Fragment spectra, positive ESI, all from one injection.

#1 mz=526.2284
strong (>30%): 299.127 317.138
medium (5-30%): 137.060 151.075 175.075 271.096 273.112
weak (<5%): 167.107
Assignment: Tentatively 4,7'-Epoxy-3'-methoxy-4',5,9,9'-lignanetetrol 9'-glucoside, COc1cc(C2Oc3c(O)cc(CCCO)cc3C2COC2OC(CO)C(O)C(O)C2O)ccc1O or a related isomer (C25H32O11, [M+NH4]+). Likely class: 2-arylbenzofuran flavonoids. Estimated probability 0.52. It comes off at 3.4 min.
Peak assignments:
  317.138 = C18H21O5+
  299.127 = C18H19O4+
  273.112 = C16H17O4+
  271.096 = C16H15O4+
  175.075 = C11H11O2+
  151.075 = C9H11O2+
  137.060 = C8H9O2+
Candidates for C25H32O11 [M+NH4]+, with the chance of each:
  4,7'-Epoxy-3'-methoxy-4',5,9,9'-lignanetetrol 9'-glucoside, COc1cc(C2Oc3c(O)cc(CCCO)cc3C2COC2OC(CO)C(O)C(O)C2O)ccc1O 0.28
  Massonianoside D, COc1cc(C2Oc3c(O)cc(CCCO)cc3C2CO)ccc1OC1OC(CO)C(O)C(O)C1O 0.04
  something else 0.68

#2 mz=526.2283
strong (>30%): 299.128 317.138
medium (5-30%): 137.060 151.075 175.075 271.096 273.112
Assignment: Tentatively 4,7'-Epoxy-3'-methoxy-4',5,9,9'-lignanetetrol 9'-glucoside, COc1cc(C2Oc3c(O)cc(CCCO)cc3C2COC2OC(CO)C(O)C(O)C2O)ccc1O or a related isomer (C25H32O11, [M+NH4]+). Likely class: 2-arylbenzofuran flavonoids. Estimated probability 0.52. It comes off at 3.4 min.
Peak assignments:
  317.138 = C18H21O5+
  299.128 = C18H19O4+
  273.112 = C16H17O4+
  271.096 = C16H15O4+
  175.075 = C11H11O2+
  151.075 = C9H11O2+
  137.060 = C8H9O2+
Candidates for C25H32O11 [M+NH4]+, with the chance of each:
  4,7'-Epoxy-3'-methoxy-4',5,9,9'-lignanetetrol 9'-glucoside, COc1cc(C2Oc3c(O)cc(CCCO)cc3C2COC2OC(CO)C(O)C(O)C2O)ccc1O 0.28
  Massonianoside D, COc1cc(C2Oc3c(O)cc(CCCO)cc3C2CO)ccc1OC1OC(CO)C(O)C(O)C1O 0.04
  something else 0.68

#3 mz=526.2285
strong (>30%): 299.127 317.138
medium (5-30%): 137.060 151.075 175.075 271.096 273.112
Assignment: Tentatively 4,7'-Epoxy-3'-methoxy-4',5,9,9'-lignanetetrol 9'-glucoside, COc1cc(C2Oc3c(O)cc(CCCO)cc3C2COC2OC(CO)C(O)C(O)C2O)ccc1O or a related isomer (C25H32O11, [M+NH4]+). Estimated probability 0.52. It comes off at 3.4 min.
Peak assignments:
  317.138 = C18H21O5+
  299.127 = C18H19O4+
  273.112 = C16H17O4+
  271.096 = C16H15O4+
  175.075 = C11H11O2+
  151.075 = C9H11O2+
  137.060 = C8H9O2+
Candidates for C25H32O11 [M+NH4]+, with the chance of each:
  4,7'-Epoxy-3'-methoxy-4',5,9,9'-lignanetetrol 9'-glucoside, COc1cc(C2Oc3c(O)cc(CCCO)cc3C2COC2OC(CO)C(O)C(O)C2O)ccc1O 0.28
  Massonianoside D, COc1cc(C2Oc3c(O)cc(CCCO)cc3C2CO)ccc1OC1OC(CO)C(O)C(O)C1O 0.04
  something else 0.68

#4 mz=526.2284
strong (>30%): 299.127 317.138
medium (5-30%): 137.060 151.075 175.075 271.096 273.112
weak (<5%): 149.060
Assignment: Tentatively 4,7'-Epoxy-3'-methoxy-4',5,9,9'-lignanetetrol 9'-glucoside, COc1cc(C2Oc3c(O)cc(CCCO)cc3C2COC2OC(CO)C(O)C(O)C2O)ccc1O or a related isomer (C25H32O11, [M+NH4]+). Estimated probability 0.52. It comes off at 3.4 min.
Peak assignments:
  317.138 = C18H21O5+
  299.127 = C18H19O4+
  273.112 = C16H17O4+
  271.096 = C16H15O4+
  175.075 = C11H11O2+
  151.075 = C9H11O2+
  137.060 = C8H9O2+
Candidates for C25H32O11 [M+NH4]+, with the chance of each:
  4,7'-Epoxy-3'-methoxy-4',5,9,9'-lignanetetrol 9'-glucoside, COc1cc(C2Oc3c(O)cc(CCCO)cc3C2COC2OC(CO)C(O)C(O)C2O)ccc1O 0.28
  Massonianoside D, COc1cc(C2Oc3c(O)cc(CCCO)cc3C2CO)ccc1OC1OC(CO)C(O)C(O)C1O 0.04
  something else 0.68

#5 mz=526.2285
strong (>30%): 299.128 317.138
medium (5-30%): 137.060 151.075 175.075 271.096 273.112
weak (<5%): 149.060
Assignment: Tentatively 4,7'-Epoxy-3'-methoxy-4',5,9,9'-lignanetetrol 9'-glucoside, COc1cc(C2Oc3c(O)cc(CCCO)cc3C2COC2OC(CO)C(O)C(O)C2O)ccc1O or a related isomer (C25H32O11, [M+NH4]+). Likely class: 2-arylbenzofuran flavonoids. Estimated probability 0.52. It comes off at 3.5 min.
Peak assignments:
  317.138 = C18H21O5+
  299.128 = C18H19O4+
  273.112 = C16H17O4+
  271.096 = C16H15O4+
  175.075 = C11H11O2+
  151.075 = C9H11O2+
  137.060 = C8H9O2+
Candidates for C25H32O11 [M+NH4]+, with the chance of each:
  4,7'-Epoxy-3'-methoxy-4',5,9,9'-lignanetetrol 9'-glucoside, COc1cc(C2Oc3c(O)cc(CCCO)cc3C2COC2OC(CO)C(O)C(O)C2O)ccc1O 0.28
  Massonianoside D, COc1cc(C2Oc3c(O)cc(CCCO)cc3C2CO)ccc1OC1OC(CO)C(O)C(O)C1O 0.04
  something else 0.68

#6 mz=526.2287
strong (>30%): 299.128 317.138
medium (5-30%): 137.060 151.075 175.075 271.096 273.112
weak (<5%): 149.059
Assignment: Tentatively 4,7'-Epoxy-3'-methoxy-4',5,9,9'-lignanetetrol 9'-glucoside, COc1cc(C2Oc3c(O)cc(CCCO)cc3C2COC2OC(CO)C(O)C(O)C2O)ccc1O or a related isomer (C25H32O11, [M+NH4]+). Likely class: 2-arylbenzofuran flavonoids. Estimated probability 0.52. It comes off at 3.5 min.
Peak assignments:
  317.138 = C18H21O5+
  299.128 = C18H19O4+
  273.112 = C16H17O4+
  271.096 = C16H15O4+
  175.075 = C11H11O2+
  151.075 = C9H11O2+
  137.060 = C8H9O2+
Candidates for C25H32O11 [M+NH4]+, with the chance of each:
  4,7'-Epoxy-3'-methoxy-4',5,9,9'-lignanetetrol 9'-glucoside, COc1cc(C2Oc3c(O)cc(CCCO)cc3C2COC2OC(CO)C(O)C(O)C2O)ccc1O 0.28
  Massonianoside D, COc1cc(C2Oc3c(O)cc(CCCO)cc3C2CO)ccc1OC1OC(CO)C(O)C(O)C1O 0.04
  something else 0.68

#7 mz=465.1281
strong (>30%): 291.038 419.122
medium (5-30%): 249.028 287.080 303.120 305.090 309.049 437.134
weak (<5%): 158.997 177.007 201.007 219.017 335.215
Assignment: Reads as metal adduct ion. Estimated probability 0.65. It comes off at 3.5 min.

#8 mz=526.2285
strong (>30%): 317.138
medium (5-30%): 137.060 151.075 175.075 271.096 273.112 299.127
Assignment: Tentatively 4,7'-Epoxy-3'-methoxy-4',5,9,9'-lignanetetrol 9'-glucoside, COc1cc(C2Oc3c(O)cc(CCCO)cc3C2COC2OC(CO)C(O)C(O)C2O)ccc1O or a related isomer (C25H32O11, [M+NH4]+). Likely class: 2-arylbenzofuran flavonoids. Estimated probability 0.52. It comes off at 3.5 min.
Peak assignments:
  317.138 = C18H21O5+
  299.127 = C18H19O4+
  273.112 = C16H17O4+
  271.096 = C16H15O4+
  175.075 = C11H11O2+
  151.075 = C9H11O2+
  137.060 = C8H9O2+
Candidates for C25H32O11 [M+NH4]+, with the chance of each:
  4,7'-Epoxy-3'-methoxy-4',5,9,9'-lignanetetrol 9'-glucoside, COc1cc(C2Oc3c(O)cc(CCCO)cc3C2COC2OC(CO)C(O)C(O)C2O)ccc1O 0.28
  Massonianoside D, COc1cc(C2Oc3c(O)cc(CCCO)cc3C2CO)ccc1OC1OC(CO)C(O)C(O)C1O 0.04
  something else 0.68

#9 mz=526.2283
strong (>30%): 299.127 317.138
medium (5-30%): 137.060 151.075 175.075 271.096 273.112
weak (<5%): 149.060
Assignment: Tentatively 4,7'-Epoxy-3'-methoxy-4',5,9,9'-lignanetetrol 9'-glucoside, COc1cc(C2Oc3c(O)cc(CCCO)cc3C2COC2OC(CO)C(O)C(O)C2O)ccc1O or a related isomer (C25H32O11, [M+NH4]+). Estimated probability 0.52. It comes off at 3.5 min.
Peak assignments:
  317.138 = C18H21O5+
  299.127 = C18H19O4+
  273.112 = C16H17O4+
  271.096 = C16H15O4+
  175.075 = C11H11O2+
  151.075 = C9H11O2+
  137.060 = C8H9O2+
Candidates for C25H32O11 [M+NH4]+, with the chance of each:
  4,7'-Epoxy-3'-methoxy-4',5,9,9'-lignanetetrol 9'-glucoside, COc1cc(C2Oc3c(O)cc(CCCO)cc3C2COC2OC(CO)C(O)C(O)C2O)ccc1O 0.28
  Massonianoside D, COc1cc(C2Oc3c(O)cc(CCCO)cc3C2CO)ccc1OC1OC(CO)C(O)C(O)C1O 0.04
  something else 0.68

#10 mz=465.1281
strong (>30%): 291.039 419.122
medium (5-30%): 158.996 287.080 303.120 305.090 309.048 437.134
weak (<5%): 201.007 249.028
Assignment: Reads as metal adduct ion. Estimated probability 0.65. It comes off at 3.5 min.

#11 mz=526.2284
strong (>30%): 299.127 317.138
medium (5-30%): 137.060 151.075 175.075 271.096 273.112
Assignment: Tentatively 4,7'-Epoxy-3'-methoxy-4',5,9,9'-lignanetetrol 9'-glucoside, COc1cc(C2Oc3c(O)cc(CCCO)cc3C2COC2OC(CO)C(O)C(O)C2O)ccc1O or a related isomer (C25H32O11, [M+NH4]+). Likely class: 2-arylbenzofuran flavonoids. Estimated probability 0.52. It comes off at 3.5 min.
Peak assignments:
  317.138 = C18H21O5+
  299.127 = C18H19O4+
  273.112 = C16H17O4+
  271.096 = C16H15O4+
  175.075 = C11H11O2+
  151.075 = C9H11O2+
  137.060 = C8H9O2+
Candidates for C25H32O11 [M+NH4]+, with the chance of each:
  4,7'-Epoxy-3'-methoxy-4',5,9,9'-lignanetetrol 9'-glucoside, COc1cc(C2Oc3c(O)cc(CCCO)cc3C2COC2OC(CO)C(O)C(O)C2O)ccc1O 0.28
  Massonianoside D, COc1cc(C2Oc3c(O)cc(CCCO)cc3C2CO)ccc1OC1OC(CO)C(O)C(O)C1O 0.04
  something else 0.68

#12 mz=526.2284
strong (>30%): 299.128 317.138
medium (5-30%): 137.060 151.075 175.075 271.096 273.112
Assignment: Tentatively 4,7'-Epoxy-3'-methoxy-4',5,9,9'-lignanetetrol 9'-glucoside, COc1cc(C2Oc3c(O)cc(CCCO)cc3C2COC2OC(CO)C(O)C(O)C2O)ccc1O or a related isomer (C25H32O11, [M+NH4]+). Likely class: 2-arylbenzofuran flavonoids. Estimated probability 0.52. It comes off at 3.5 min.
Peak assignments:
  317.138 = C18H21O5+
  299.128 = C18H19O4+
  273.112 = C16H17O4+
  271.096 = C16H15O4+
  175.075 = C11H11O2+
  151.075 = C9H11O2+
  137.060 = C8H9O2+
Candidates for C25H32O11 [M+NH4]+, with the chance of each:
  4,7'-Epoxy-3'-methoxy-4',5,9,9'-lignanetetrol 9'-glucoside, COc1cc(C2Oc3c(O)cc(CCCO)cc3C2COC2OC(CO)C(O)C(O)C2O)ccc1O 0.28
  Massonianoside D, COc1cc(C2Oc3c(O)cc(CCCO)cc3C2CO)ccc1OC1OC(CO)C(O)C(O)C1O 0.04
  something else 0.68

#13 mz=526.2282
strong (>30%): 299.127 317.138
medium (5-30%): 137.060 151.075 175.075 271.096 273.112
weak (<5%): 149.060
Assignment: Tentatively 4,7'-Epoxy-3'-methoxy-4',5,9,9'-lignanetetrol 9'-glucoside, COc1cc(C2Oc3c(O)cc(CCCO)cc3C2COC2OC(CO)C(O)C(O)C2O)ccc1O or a related isomer (C25H32O11, [M+NH4]+). Likely class: 2-arylbenzofuran flavonoids. Estimated probability 0.52. It comes off at 3.6 min.
Peak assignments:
  317.138 = C18H21O5+
  299.127 = C18H19O4+
  273.112 = C16H17O4+
  271.096 = C16H15O4+
  175.075 = C11H11O2+
  151.075 = C9H11O2+
  137.060 = C8H9O2+
Candidates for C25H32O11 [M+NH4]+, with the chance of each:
  4,7'-Epoxy-3'-methoxy-4',5,9,9'-lignanetetrol 9'-glucoside, COc1cc(C2Oc3c(O)cc(CCCO)cc3C2COC2OC(CO)C(O)C(O)C2O)ccc1O 0.28
  Massonianoside D, COc1cc(C2Oc3c(O)cc(CCCO)cc3C2CO)ccc1OC1OC(CO)C(O)C(O)C1O 0.04
  something else 0.68

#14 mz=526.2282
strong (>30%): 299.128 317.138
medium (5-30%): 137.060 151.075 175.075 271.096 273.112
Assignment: Tentatively 4,7'-Epoxy-3'-methoxy-4',5,9,9'-lignanetetrol 9'-glucoside, COc1cc(C2Oc3c(O)cc(CCCO)cc3C2COC2OC(CO)C(O)C(O)C2O)ccc1O or a related isomer (C25H32O11, [M+NH4]+). Likely class: 2-arylbenzofuran flavonoids. Estimated probability 0.52. It comes off at 3.6 min.
Peak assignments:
  317.138 = C18H21O5+
  299.128 = C18H19O4+
  273.112 = C16H17O4+
  271.096 = C16H15O4+
  175.075 = C11H11O2+
  151.075 = C9H11O2+
  137.060 = C8H9O2+
Candidates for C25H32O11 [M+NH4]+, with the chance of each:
  4,7'-Epoxy-3'-methoxy-4',5,9,9'-lignanetetrol 9'-glucoside, COc1cc(C2Oc3c(O)cc(CCCO)cc3C2COC2OC(CO)C(O)C(O)C2O)ccc1O 0.28
  Massonianoside D, COc1cc(C2Oc3c(O)cc(CCCO)cc3C2CO)ccc1OC1OC(CO)C(O)C(O)C1O 0.04
  something else 0.68

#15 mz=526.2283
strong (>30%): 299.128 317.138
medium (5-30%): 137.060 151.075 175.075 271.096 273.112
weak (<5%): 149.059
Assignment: Tentatively 4,7'-Epoxy-3'-methoxy-4',5,9,9'-lignanetetrol 9'-glucoside, COc1cc(C2Oc3c(O)cc(CCCO)cc3C2COC2OC(CO)C(O)C(O)C2O)ccc1O or a related isomer (C25H32O11, [M+NH4]+). Likely class: 2-arylbenzofuran flavonoids. Estimated probability 0.52. It comes off at 3.6 min.
Peak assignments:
  317.138 = C18H21O5+
  299.128 = C18H19O4+
  273.112 = C16H17O4+
  271.096 = C16H15O4+
  175.075 = C11H11O2+
  151.075 = C9H11O2+
  137.060 = C8H9O2+
Candidates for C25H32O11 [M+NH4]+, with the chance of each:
  4,7'-Epoxy-3'-methoxy-4',5,9,9'-lignanetetrol 9'-glucoside, COc1cc(C2Oc3c(O)cc(CCCO)cc3C2COC2OC(CO)C(O)C(O)C2O)ccc1O 0.28
  Massonianoside D, COc1cc(C2Oc3c(O)cc(CCCO)cc3C2CO)ccc1OC1OC(CO)C(O)C(O)C1O 0.04
  something else 0.68

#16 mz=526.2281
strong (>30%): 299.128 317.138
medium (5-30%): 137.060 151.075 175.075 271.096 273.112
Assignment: Tentatively 4,7'-Epoxy-3'-methoxy-4',5,9,9'-lignanetetrol 9'-glucoside, COc1cc(C2Oc3c(O)cc(CCCO)cc3C2COC2OC(CO)C(O)C(O)C2O)ccc1O or a related isomer (C25H32O11, [M+NH4]+). Likely class: 2-arylbenzofuran flavonoids. Estimated probability 0.52. It comes off at 3.6 min.
Peak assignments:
  317.138 = C18H21O5+
  299.128 = C18H19O4+
  273.112 = C16H17O4+
  271.096 = C16H15O4+
  175.075 = C11H11O2+
  151.075 = C9H11O2+
  137.060 = C8H9O2+
Candidates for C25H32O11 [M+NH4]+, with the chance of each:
  4,7'-Epoxy-3'-methoxy-4',5,9,9'-lignanetetrol 9'-glucoside, COc1cc(C2Oc3c(O)cc(CCCO)cc3C2COC2OC(CO)C(O)C(O)C2O)ccc1O 0.28
  Massonianoside D, COc1cc(C2Oc3c(O)cc(CCCO)cc3C2CO)ccc1OC1OC(CO)C(O)C(O)C1O 0.04
  something else 0.68

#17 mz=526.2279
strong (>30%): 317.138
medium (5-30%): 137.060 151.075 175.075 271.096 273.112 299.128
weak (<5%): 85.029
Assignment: Tentatively 4,7'-Epoxy-3'-methoxy-4',5,9,9'-lignanetetrol 9'-glucoside, COc1cc(C2Oc3c(O)cc(CCCO)cc3C2COC2OC(CO)C(O)C(O)C2O)ccc1O or a related isomer (C25H32O11, [M+NH4]+). Likely class: 2-arylbenzofuran flavonoids. Estimated probability 0.52. It comes off at 3.7 min.
Peak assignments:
  317.138 = C18H21O5+
  299.128 = C18H19O4+
  273.112 = C16H17O4+
  271.096 = C16H15O4+
  175.075 = C11H11O2+
  151.075 = C9H11O2+
  137.060 = C8H9O2+
Candidates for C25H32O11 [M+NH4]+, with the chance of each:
  4,7'-Epoxy-3'-methoxy-4',5,9,9'-lignanetetrol 9'-glucoside, COc1cc(C2Oc3c(O)cc(CCCO)cc3C2COC2OC(CO)C(O)C(O)C2O)ccc1O 0.28
  Massonianoside D, COc1cc(C2Oc3c(O)cc(CCCO)cc3C2CO)ccc1OC1OC(CO)C(O)C(O)C1O 0.04
  something else 0.68

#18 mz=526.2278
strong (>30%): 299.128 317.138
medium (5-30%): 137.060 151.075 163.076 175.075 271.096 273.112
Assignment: Tentatively 4,7'-Epoxy-3'-methoxy-4',5,9,9'-lignanetetrol 9'-glucoside, COc1cc(C2Oc3c(O)cc(CCCO)cc3C2COC2OC(CO)C(O)C(O)C2O)ccc1O or a related isomer (C25H32O11, [M+NH4]+). Likely class: 2-arylbenzofuran flavonoids. Estimated probability 0.52. It comes off at 3.7 min.
Peak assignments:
  317.138 = C18H21O5+
  299.128 = C18H19O4+
  273.112 = C16H17O4+
  271.096 = C16H15O4+
  175.075 = C11H11O2+
  163.076 = C10H11O2+
  151.075 = C9H11O2+
  137.060 = C8H9O2+
Candidates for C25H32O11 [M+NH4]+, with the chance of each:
  4,7'-Epoxy-3'-methoxy-4',5,9,9'-lignanetetrol 9'-glucoside, COc1cc(C2Oc3c(O)cc(CCCO)cc3C2COC2OC(CO)C(O)C(O)C2O)ccc1O 0.28
  Massonianoside D, COc1cc(C2Oc3c(O)cc(CCCO)cc3C2CO)ccc1OC1OC(CO)C(O)C(O)C1O 0.04
  something else 0.68

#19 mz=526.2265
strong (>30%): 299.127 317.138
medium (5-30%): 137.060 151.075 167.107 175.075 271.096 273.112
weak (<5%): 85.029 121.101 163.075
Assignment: Tentatively 4,7'-Epoxy-3'-methoxy-4',5,9,9'-lignanetetrol 9'-glucoside, COc1cc(C2Oc3c(O)cc(CCCO)cc3C2COC2OC(CO)C(O)C(O)C2O)ccc1O or a related isomer (C25H32O11, [M+NH4]+). Estimated probability 0.52. It comes off at 3.8 min.
Peak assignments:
  317.138 = C18H21O5+
  299.127 = C18H19O4+
  273.112 = C16H17O4+
  271.096 = C16H15O4+
  175.075 = C11H11O2+
  167.107 = C10H15O2+
  151.075 = C9H11O2+
  137.060 = C8H9O2+
  85.029 = C4H5O2+
Candidates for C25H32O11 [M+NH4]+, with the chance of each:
  4,7'-Epoxy-3'-methoxy-4',5,9,9'-lignanetetrol 9'-glucoside, COc1cc(C2Oc3c(O)cc(CCCO)cc3C2COC2OC(CO)C(O)C(O)C2O)ccc1O 0.28
  Massonianoside D, COc1cc(C2Oc3c(O)cc(CCCO)cc3C2CO)ccc1OC1OC(CO)C(O)C(O)C1O 0.04
  something else 0.68

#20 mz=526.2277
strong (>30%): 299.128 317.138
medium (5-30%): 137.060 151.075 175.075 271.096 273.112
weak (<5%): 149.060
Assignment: Tentatively 4,7'-Epoxy-3'-methoxy-4',5,9,9'-lignanetetrol 9'-glucoside, COc1cc(C2Oc3c(O)cc(CCCO)cc3C2COC2OC(CO)C(O)C(O)C2O)ccc1O or a related isomer (C25H32O11, [M+NH4]+). Likely class: 2-arylbenzofuran flavonoids. Estimated probability 0.52. It comes off at 3.8 min.
Peak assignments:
  317.138 = C18H21O5+
  299.128 = C18H19O4+
  273.112 = C16H17O4+
  271.096 = C16H15O4+
  175.075 = C11H11O2+
  151.075 = C9H11O2+
  137.060 = C8H9O2+
Candidates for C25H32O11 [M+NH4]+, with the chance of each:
  4,7'-Epoxy-3'-methoxy-4',5,9,9'-lignanetetrol 9'-glucoside, COc1cc(C2Oc3c(O)cc(CCCO)cc3C2COC2OC(CO)C(O)C(O)C2O)ccc1O 0.28
  Massonianoside D, COc1cc(C2Oc3c(O)cc(CCCO)cc3C2CO)ccc1OC1OC(CO)C(O)C(O)C1O 0.04
  something else 0.68

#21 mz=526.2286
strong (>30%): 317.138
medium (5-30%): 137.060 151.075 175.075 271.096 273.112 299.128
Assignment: Tentatively 4,7'-Epoxy-3'-methoxy-4',5,9,9'-lignanetetrol 9'-glucoside, COc1cc(C2Oc3c(O)cc(CCCO)cc3C2COC2OC(CO)C(O)C(O)C2O)ccc1O or a related isomer (C25H32O11, [M+NH4]+). Likely class: 2-arylbenzofuran flavonoids. Estimated probability 0.52. It comes off at 3.8 min.
Peak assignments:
  317.138 = C18H21O5+
  299.128 = C18H19O4+
  273.112 = C16H17O4+
  271.096 = C16H15O4+
  175.075 = C11H11O2+
  151.075 = C9H11O2+
  137.060 = C8H9O2+
Candidates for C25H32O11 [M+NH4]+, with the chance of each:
  4,7'-Epoxy-3'-methoxy-4',5,9,9'-lignanetetrol 9'-glucoside, COc1cc(C2Oc3c(O)cc(CCCO)cc3C2COC2OC(CO)C(O)C(O)C2O)ccc1O 0.28
  Massonianoside D, COc1cc(C2Oc3c(O)cc(CCCO)cc3C2CO)ccc1OC1OC(CO)C(O)C(O)C1O 0.04
  something else 0.68

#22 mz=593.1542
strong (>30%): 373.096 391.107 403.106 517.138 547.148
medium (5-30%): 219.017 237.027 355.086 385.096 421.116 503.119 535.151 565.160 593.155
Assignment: Mass differences fit CO to 565.160, CH2O2 to 547.148. It comes off at 3.8 min.

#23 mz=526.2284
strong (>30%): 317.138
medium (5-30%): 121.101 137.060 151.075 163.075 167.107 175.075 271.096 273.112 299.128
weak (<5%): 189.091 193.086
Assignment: Tentatively 4,7'-Epoxy-3'-methoxy-4',5,9,9'-lignanetetrol 9'-glucoside, COc1cc(C2Oc3c(O)cc(CCCO)cc3C2COC2OC(CO)C(O)C(O)C2O)ccc1O or a related isomer (C25H32O11, [M+NH4]+). Likely class: 2-arylbenzofuran flavonoids. Estimated probability 0.52. It comes off at 3.8 min.
Peak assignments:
  317.138 = C18H21O5+
  299.128 = C18H19O4+
  273.112 = C16H17O4+
  271.096 = C16H15O4+
  189.091 = C12H13O2+
  175.075 = C11H11O2+
  167.107 = C10H15O2+
  163.075 = C10H11O2+
  151.075 = C9H11O2+
  137.060 = C8H9O2+
  121.101 = C9H13+
Candidates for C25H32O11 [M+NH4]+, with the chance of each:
  4,7'-Epoxy-3'-methoxy-4',5,9,9'-lignanetetrol 9'-glucoside, COc1cc(C2Oc3c(O)cc(CCCO)cc3C2COC2OC(CO)C(O)C(O)C2O)ccc1O 0.28
  Massonianoside D, COc1cc(C2Oc3c(O)cc(CCCO)cc3C2CO)ccc1OC1OC(CO)C(O)C(O)C1O 0.04
  something else 0.68

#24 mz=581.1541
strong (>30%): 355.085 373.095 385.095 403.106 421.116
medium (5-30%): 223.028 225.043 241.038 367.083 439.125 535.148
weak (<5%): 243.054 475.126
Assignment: Mass differences fit CH2O2 to 535.148. Formula candidates: C32H25N2O9+ 0.16; C23H33O15S+ 0.10. It comes off at 4.0 min.

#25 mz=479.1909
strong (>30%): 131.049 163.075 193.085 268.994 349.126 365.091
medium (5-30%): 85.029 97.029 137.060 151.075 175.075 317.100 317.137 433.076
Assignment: Best ion formula, uncertain: C24H31O10+. Estimated probability 0.79. It comes off at 4.0 min.
Peak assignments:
  193.085 = C11H13O3+
  175.075 = C11H11O2+
  163.075 = C10H11O2+
  151.075 = C9H11O2+
  137.060 = C8H9O2+
  131.049 = C9H7O+
  97.029 = C5H5O2+
  85.029 = C4H5O2+
Candidates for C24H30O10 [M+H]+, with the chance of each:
  Oregonin, O=C(CCc1ccc(O)c(O)c1)CC(CCc1ccc(O)c(O)c1)OC1OCC(O)C(O)C1O 0.36
  COc1ccc2c(c1CCOC1OC(CO)C(O)C(O)C1O)OC(c1ccc(O)cc1O)CC2 (in silico) 0.03
  something else 0.61

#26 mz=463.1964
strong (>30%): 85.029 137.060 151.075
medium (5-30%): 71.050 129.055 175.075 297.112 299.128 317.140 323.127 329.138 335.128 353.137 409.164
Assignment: Best ion formula, uncertain: C24H31O9+. Estimated probability 0.81. It comes off at 4.0 min.
Peak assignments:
  409.164 = C24H25O6+
  335.128 = C21H19O4+
  329.138 = C19H21O5+
  317.140 = C18H21O5+
  299.128 = C18H19O4+
  297.112 = C18H17O4+
  175.075 = C11H11O2+
  151.075 = C9H11O2+
  137.060 = C8H9O2+
  129.055 = C6H9O3+
  85.029 = C4H5O2+
  71.050 = C4H7O+

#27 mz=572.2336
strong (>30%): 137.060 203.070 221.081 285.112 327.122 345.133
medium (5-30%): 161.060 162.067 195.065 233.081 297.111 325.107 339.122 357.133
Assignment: Likely formula C26H34O13 ([M+NH4]+, ion C26H38NO13+). Estimated probability 1.00. It comes off at 4.0 min.
Peak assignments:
  345.133 = C19H21O6+
  297.111 = C18H17O4+
  285.112 = C17H17O4+
  233.081 = C13H13O4+
  221.081 = C12H13O4+
  203.070 = C12H11O3+
  195.065 = C10H11O4+
  161.060 = C10H9O2+
  137.060 = C8H9O2+

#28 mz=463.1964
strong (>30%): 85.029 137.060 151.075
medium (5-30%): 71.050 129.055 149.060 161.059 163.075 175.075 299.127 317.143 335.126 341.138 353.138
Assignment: Best ion formula, uncertain: C24H31O9+. Estimated probability 0.81. It comes off at 4.0 min.
Peak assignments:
  353.138 = C21H21O5+
  341.138 = C20H21O5+
  335.126 = C21H19O4+
  299.127 = C18H19O4+
  175.075 = C11H11O2+
  163.075 = C10H11O2+
  161.059 = C10H9O2+
  151.075 = C9H11O2+
  149.060 = C9H9O2+
  137.060 = C8H9O2+
  129.055 = C6H9O3+
  85.029 = C4H5O2+
  71.050 = C4H7O+

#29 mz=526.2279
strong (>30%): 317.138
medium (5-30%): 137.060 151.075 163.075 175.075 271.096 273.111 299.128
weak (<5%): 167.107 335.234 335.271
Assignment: Tentatively 4,7'-Epoxy-3'-methoxy-4',5,9,9'-lignanetetrol 9'-glucoside, COc1cc(C2Oc3c(O)cc(CCCO)cc3C2COC2OC(CO)C(O)C(O)C2O)ccc1O or a related isomer (C25H32O11, [M+NH4]+). Estimated probability 0.52. It comes off at 4.0 min.
Peak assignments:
  317.138 = C18H21O5+
  299.128 = C18H19O4+
  273.111 = C16H17O4+
  271.096 = C16H15O4+
  175.075 = C11H11O2+
  163.075 = C10H11O2+
  151.075 = C9H11O2+
  137.060 = C8H9O2+
Candidates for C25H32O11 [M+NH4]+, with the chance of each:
  4,7'-Epoxy-3'-methoxy-4',5,9,9'-lignanetetrol 9'-glucoside, COc1cc(C2Oc3c(O)cc(CCCO)cc3C2COC2OC(CO)C(O)C(O)C2O)ccc1O 0.28
  Massonianoside D, COc1cc(C2Oc3c(O)cc(CCCO)cc3C2CO)ccc1OC1OC(CO)C(O)C(O)C1O 0.04
  something else 0.68

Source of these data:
Organism or sample type: Pinus strobus
Acquired on: Orbitrap Fusion
Run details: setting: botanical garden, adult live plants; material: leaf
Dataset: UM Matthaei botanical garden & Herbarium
